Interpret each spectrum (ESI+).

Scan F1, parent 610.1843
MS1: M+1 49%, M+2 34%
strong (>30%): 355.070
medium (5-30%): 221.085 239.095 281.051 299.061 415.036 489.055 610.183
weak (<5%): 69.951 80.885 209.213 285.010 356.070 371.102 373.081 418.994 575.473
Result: Likely siloxane background ion. Eluted at 636 s. Energy setting: 23.

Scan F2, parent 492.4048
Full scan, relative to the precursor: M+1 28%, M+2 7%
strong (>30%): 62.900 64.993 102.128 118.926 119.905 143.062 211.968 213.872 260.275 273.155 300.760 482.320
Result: Tentative composition C30H54NO4+. A better scan would help confirm this. Much of the strong signal is not assigned to this ion. Eluted at 645 s. Energy setting: 23.

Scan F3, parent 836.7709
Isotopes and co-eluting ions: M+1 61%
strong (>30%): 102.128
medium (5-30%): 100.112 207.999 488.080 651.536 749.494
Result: Tentative composition C52H102NO6+. Eluted at 642 s. Energy setting: 23.

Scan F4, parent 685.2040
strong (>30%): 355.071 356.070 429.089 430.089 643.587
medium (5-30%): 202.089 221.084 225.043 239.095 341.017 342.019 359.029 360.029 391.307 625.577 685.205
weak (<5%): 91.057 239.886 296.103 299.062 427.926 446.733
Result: Likely siloxane background ion. The spectrum may be mixed. Eluted at 647 s. Energy setting: 23.

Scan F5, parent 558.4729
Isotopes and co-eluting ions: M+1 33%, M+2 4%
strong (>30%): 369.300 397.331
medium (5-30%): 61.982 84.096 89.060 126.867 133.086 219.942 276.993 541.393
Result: Tentative composition C32H64NO6+. Eluted at 648 s. Energy setting: 23.
Peak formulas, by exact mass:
  369.300: C22H41O4+
  397.331: C24H45O4+

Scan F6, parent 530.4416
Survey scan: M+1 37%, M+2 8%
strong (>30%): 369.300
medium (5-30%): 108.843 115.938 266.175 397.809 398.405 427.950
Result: Tentative composition C30H60NO6+. Eluted at 646 s. Energy setting: 23.
Peak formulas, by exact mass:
  266.175: C15H24NO3+
  369.300: C22H41O4+

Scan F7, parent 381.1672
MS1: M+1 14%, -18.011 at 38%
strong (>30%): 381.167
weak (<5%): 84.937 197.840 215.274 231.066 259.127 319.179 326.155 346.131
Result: Tentative composition C21H26NaO5+. This ion alone may not settle the call. Eluted at 648 s. Energy setting: 23.

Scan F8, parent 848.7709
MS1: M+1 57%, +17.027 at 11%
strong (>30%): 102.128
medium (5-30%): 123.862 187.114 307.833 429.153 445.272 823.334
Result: Tentative composition C53H102NO6+. Eluted at 641 s. Energy setting: 23.

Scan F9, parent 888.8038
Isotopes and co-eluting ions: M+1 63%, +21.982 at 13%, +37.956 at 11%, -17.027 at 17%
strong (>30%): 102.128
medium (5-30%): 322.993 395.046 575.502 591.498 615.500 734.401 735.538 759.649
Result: Tentative composition C56H106NO6+. A better scan would help confirm this. Eluted at 643 s. Energy setting: 23.
Peak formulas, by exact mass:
  575.502: C37H67O4+
  591.498: C37H67O5+
  759.649: C48H87O6+

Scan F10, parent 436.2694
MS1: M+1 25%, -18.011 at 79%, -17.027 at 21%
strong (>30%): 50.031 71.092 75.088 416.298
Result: Tentative composition C24H38NO6+. Much of the strong signal is not assigned to this ion. Eluted at 646 s. Energy setting: 23.

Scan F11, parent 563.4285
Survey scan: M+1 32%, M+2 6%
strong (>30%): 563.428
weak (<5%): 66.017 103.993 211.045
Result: Composition C32H60NaO6+; not identified further. This ion alone may not settle the call. Eluted at 638 s. Energy setting: 23.

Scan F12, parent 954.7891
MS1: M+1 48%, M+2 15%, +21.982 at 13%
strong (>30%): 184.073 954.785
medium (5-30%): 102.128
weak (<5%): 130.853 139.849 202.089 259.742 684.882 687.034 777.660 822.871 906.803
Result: Tentative composition C56H109NO8P+. Likely class: Glycerophospholipids. Eluted at 638 s. Energy setting: 23.
Peak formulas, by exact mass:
  102.128: C6H16N+
  184.073: C5H15NO4P+
  954.785: precursor

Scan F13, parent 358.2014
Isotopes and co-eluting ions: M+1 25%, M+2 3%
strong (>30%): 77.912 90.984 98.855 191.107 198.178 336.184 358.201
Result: Tentative composition C21H28NO4+. Eluted at 642 s. Energy setting: 23.

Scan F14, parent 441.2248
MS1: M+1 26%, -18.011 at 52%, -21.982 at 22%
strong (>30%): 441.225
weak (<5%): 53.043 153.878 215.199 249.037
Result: Tentative composition C24H34NaO6+. Eluted at 650 s. Energy setting: 23.

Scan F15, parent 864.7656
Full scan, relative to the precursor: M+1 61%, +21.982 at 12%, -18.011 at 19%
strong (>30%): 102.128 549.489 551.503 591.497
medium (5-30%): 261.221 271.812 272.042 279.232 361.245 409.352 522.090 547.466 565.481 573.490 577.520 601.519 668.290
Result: Tentative composition C53H102NO7+. Eluted at 639 s. Energy setting: 23.
Peak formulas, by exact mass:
  261.221: C18H29O+
  279.232: C18H31O2+
  549.489: C35H65O4+
  551.503: C35H67O4+
  565.481: C35H65O5+
  577.520: C37H69O4+
  591.497: C37H67O5+

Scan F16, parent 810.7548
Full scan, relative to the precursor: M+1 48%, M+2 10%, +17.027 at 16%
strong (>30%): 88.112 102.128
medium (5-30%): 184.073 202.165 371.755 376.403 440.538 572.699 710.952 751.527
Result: Tentative composition C50H100NO6+. Eluted at 644 s. Energy setting: 23.
Peak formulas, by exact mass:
  88.112: C5H14N+
  102.128: C6H16N+
  184.073: C9H12O4+•

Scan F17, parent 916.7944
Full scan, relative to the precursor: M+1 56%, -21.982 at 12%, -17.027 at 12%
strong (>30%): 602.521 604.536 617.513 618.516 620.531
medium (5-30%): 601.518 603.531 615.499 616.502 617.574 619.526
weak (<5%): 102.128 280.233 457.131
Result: Composition C57H106NO7+; not identified further. A better scan would help confirm this. Eluted at 639 s. Energy setting: 23.

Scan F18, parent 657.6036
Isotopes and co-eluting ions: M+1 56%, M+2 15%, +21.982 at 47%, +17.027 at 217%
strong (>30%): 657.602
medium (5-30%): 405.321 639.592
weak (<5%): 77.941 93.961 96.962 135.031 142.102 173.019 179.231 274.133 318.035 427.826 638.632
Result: Mass differences fit H2O to 639.592. Tentative formulas, best first: C40H81O6+ 0.71; C41H77N4O2+ 0.22. The first would be C40H80O6 as [M+H]+. If C40H81O6+: main product ions: 639.592 C40H79O5+, 405.321 C22H45O6+. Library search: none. Eluted at 646 s. Energy setting: 23.

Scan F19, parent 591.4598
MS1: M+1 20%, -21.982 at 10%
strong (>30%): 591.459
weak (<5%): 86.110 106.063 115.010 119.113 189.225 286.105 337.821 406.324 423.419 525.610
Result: Tentative composition C34H64NaO6+. A better scan would help confirm this. Eluted at 640 s. Energy setting: 23.

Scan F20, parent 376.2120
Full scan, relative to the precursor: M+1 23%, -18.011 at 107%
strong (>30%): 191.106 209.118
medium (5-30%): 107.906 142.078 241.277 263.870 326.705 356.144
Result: [M+NH4]+ of C21H26O5; best candidate, uncertain: Bisphenol A (2,3-dihydroxypropyl) glycidyl ether, CC(C)(c1ccc(OCC(O)CO)cc1)c1ccc(OCC2CO2)cc1. Eluted at 639 s. Energy setting: 23.
Peak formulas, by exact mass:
  142.078: C11H10+•
  191.106: C12H15O2+
  209.118: C12H17O3+
Structure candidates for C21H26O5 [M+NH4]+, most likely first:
  Bisphenol A (2,3-dihydroxypropyl) glycidyl ether, CC(C)(c1ccc(OCC(O)CO)cc1)c1ccc(OCC2CO2)cc1 57%
  not listed 43%

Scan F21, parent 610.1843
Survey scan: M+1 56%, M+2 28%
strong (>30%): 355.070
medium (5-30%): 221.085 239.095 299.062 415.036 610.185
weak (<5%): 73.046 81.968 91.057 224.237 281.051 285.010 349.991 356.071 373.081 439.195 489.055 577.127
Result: Likely siloxane background ion. Eluted at 647 s. Energy setting: 23.

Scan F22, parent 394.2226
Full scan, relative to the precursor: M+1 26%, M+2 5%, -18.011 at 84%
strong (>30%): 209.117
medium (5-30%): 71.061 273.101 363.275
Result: Tentative composition C21H32NO6+. Eluted at 642 s. Energy setting: 23.
Peak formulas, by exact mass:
  209.117: C12H17O3+
Structure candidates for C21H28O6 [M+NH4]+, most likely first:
  Bisphenol A bis(2,3-dihydroxypropyl) ether, CC(C)(c1ccc(OCC(O)CO)cc1)c1ccc(OCC(O)CO)cc1 13%
  not listed 87%

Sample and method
Source: Homo sapiens
Instrument: Thermo Orbitrap Exploris 240
Strain: HFF-hTERT fibroblasts
Treatment: HCMV infection (TB40/E-GFP)
Material: cultured fibroblast cells
Time: 72 hours post infection
Run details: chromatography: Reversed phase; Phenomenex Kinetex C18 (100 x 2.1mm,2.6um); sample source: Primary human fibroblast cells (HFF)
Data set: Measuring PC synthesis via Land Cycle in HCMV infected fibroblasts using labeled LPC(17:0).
